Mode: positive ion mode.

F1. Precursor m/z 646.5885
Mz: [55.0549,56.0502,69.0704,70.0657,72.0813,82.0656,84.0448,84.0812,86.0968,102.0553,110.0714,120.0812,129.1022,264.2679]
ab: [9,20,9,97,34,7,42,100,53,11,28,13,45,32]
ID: Small ions: 120.0812 C8H10N+, 110.0714 C5H8N3+, 102.0553 C4H8NO2+, 86.0968 C5H12N+, 84.0812 C5H10N+, 84.0448 C4H6NO+, 82.0656 C5H8N+, 72.0813 C4H10N+, 70.0657 C4H8N+, 69.0704 C5H9+, 56.0502 C3H6N+, 55.0549 C4H7+. Often a marker: 110.0714 (histidine immonium), 84.0812 (lysine or pipecolate immonium), 84.0448 (glutamate or glutamine fragment); isomers are possible. Tentative formulas, best first: C40H76N3O3+ (97% of fragment height). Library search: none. It comes off at 356 s.

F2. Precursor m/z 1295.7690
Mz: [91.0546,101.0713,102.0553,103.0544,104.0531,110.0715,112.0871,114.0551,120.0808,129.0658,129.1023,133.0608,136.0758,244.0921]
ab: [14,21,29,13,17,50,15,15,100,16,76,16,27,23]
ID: Small ions: 129.0658 C5H9N2O2+, 120.0808 C8H10N+, 114.0551 C5H8NO2+, 112.0871 C5H10N3+, 110.0715 C5H8N3+, 103.0544 C8H7+, 102.0553 C4H8NO2+, 101.0713 C4H9N2O+, 91.0546 C7H7+. Often a marker: 120.0808 (phenylalanine immonium), 110.0715 (histidine immonium); isomers are possible. Formula: undetermined. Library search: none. It comes off at 357 s.

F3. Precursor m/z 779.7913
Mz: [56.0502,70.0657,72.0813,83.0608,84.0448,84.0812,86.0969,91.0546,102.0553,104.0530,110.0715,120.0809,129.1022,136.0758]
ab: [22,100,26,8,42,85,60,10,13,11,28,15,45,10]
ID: Small ions: 120.0809 C8H10N+, 110.0715 C5H8N3+, 102.0553 C4H8NO2+, 91.0546 C7H7+, 86.0969 C5H12N+, 84.0812 C5H10N+, 84.0448 C4H6NO+, 83.0608 C4H7N2+, 72.0813 C4H10N+, 70.0657 C4H8N+, 56.0502 C3H6N+. Often a marker: 110.0715 (histidine immonium), 84.0812 (lysine or pipecolate immonium), 84.0448 (glutamate or glutamine fragment); isomers are possible. Formula: undetermined. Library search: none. It comes off at 362 s.

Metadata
Organism: Mus musculus
MS platform: Q Exactive Plus
Sample: treatment: vehicle; health: acute Chagas disease (T. cruzi infected); time: 10 days of treatment; intestine segment position: A; material: large intestine tissue
Data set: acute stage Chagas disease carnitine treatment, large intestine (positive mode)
